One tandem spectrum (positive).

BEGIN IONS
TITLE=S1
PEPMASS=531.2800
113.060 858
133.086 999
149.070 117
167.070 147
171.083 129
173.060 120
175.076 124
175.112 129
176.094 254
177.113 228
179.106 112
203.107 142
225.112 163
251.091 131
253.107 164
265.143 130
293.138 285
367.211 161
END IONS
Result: Low-mass fragments fit 113.060 C6H9O2+. RT 655 s.

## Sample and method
Organism: Theonella swinhoei
Mass spectrometer: Q Exactive
Preparation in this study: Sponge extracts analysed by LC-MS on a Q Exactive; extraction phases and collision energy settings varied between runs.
Dataset: Theonella swinhoei (white chemotype)
Repository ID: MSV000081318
